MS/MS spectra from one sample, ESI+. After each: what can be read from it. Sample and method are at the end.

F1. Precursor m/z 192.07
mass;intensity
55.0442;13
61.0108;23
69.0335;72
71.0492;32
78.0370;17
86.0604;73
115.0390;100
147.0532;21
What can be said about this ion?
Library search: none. No confident formula. By mass alone: 115.0390 C5H7O3+, 86.0604 C4H8NO+, 71.0492 C4H7O+, 69.0335 C4H5O+. tR 10.6 min.

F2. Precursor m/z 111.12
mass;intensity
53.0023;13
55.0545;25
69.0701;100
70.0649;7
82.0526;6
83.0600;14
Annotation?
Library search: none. No confident formula. tR 10.6 min.

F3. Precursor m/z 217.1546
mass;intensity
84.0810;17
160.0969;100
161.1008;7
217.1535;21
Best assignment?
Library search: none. No confident formula. By mass alone: 160.0969 C7H14NO3+, 84.0810 C5H10N+. Often a marker: 84.0810 (lysine or pipecolate immonium); isomers are possible. tR 10.6 min.

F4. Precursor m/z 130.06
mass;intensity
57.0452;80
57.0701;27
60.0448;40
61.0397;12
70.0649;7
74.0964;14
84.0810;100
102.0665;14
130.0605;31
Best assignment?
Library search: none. No confident formula. By mass alone: 102.0665 C3H8N3O+, 60.0448 C2H6NO+, 57.0452 C2H5N2+. tR 10.6 min.

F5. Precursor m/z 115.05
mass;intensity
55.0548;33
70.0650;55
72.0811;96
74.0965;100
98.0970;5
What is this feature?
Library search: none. No confident formula. tR 10.6 min.

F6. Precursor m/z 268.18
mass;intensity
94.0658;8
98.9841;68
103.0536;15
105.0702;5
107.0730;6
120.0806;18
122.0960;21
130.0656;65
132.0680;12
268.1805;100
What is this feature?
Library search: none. No confident formula. By mass alone: 130.0656 C9H8N+, 122.0960 C8H12N+, 120.0806 C8H10N+, 105.0702 C8H9+. Often a marker: 130.0656 (indole methylene), 120.0806 (phenylalanine immonium); isomers are possible. tR 10.6 min.

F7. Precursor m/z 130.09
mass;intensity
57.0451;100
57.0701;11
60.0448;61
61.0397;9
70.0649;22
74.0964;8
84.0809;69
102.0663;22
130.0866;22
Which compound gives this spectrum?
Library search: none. No confident formula. tR 10.7 min.

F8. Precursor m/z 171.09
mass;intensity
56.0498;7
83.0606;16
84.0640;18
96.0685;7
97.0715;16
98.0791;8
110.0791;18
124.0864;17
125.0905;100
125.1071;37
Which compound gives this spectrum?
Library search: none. No confident formula. By mass alone: 83.0606 C4H7N2+, 56.0498 C3H6N+. tR 10.7 min.

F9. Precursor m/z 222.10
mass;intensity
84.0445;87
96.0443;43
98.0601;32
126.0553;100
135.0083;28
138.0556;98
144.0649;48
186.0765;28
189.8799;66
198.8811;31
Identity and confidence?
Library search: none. No confident formula. By mass alone: 98.0601 C5H8NO+, 84.0445 C4H6NO+. Often a marker: 84.0445 (glutamate or glutamine fragment); isomers are possible. tR 10.7 min.

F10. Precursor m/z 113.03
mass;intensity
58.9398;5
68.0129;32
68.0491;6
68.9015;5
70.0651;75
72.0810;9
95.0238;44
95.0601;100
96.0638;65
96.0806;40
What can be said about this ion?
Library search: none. No confident formula. By mass alone: 68.0491 C4H6N+. tR 10.7 min.

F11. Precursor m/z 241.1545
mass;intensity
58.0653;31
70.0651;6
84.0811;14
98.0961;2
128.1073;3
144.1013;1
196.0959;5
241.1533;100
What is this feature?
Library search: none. No confident formula. By mass alone: 128.1073 C7H14NO+, 98.0961 C6H12N+, 84.0811 C5H10N+, 70.0651 C4H8N+, 58.0653 C3H8N+. Often a marker: 84.0811 (lysine or pipecolate immonium), 70.0651 (proline immonium); isomers are possible. tR 10.7 min.

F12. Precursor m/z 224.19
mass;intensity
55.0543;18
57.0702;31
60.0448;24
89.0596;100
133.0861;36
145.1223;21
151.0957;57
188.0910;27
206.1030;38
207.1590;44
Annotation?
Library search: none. No confident formula. tR 10.7 min.

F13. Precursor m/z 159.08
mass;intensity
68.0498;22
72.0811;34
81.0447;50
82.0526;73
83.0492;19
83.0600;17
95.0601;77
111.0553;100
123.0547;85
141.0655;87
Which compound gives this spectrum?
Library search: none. No confident formula. By mass alone: 83.0492 C5H7O+. tR 10.7 min.

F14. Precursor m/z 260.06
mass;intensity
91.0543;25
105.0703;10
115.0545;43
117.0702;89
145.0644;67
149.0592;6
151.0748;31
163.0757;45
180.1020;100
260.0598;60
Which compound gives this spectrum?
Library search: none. No confident formula. By mass alone: 145.0644 C10H9O+, 117.0702 C9H9+, 115.0545 C9H7+, 105.0703 C8H9+, 91.0543 C7H7+. Often a marker: 91.0543 (benzyl or tropylium); isomers are possible. tR 10.7 min.

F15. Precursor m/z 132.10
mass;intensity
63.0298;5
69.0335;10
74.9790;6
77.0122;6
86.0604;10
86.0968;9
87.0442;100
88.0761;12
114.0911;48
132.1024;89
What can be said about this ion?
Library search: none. No confident formula. By mass alone: 114.0911 C6H12NO+, 88.0761 C4H10NO+, 86.0604 C4H8NO+. tR 10.7 min.

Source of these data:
Organism: Homo sapiens
MS platform: Q Exactive
Preparation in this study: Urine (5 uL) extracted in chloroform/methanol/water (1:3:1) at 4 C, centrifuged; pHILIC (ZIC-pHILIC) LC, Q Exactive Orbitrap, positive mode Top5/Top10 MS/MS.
Method: pHILIC, Q Exactive, positive mode MS/MS
Extract: chloroform/methanol/water (1:3:1)
Smoking: ExSmoker
Clinical group: resistant hypertension patients
Material: urine
Dataset: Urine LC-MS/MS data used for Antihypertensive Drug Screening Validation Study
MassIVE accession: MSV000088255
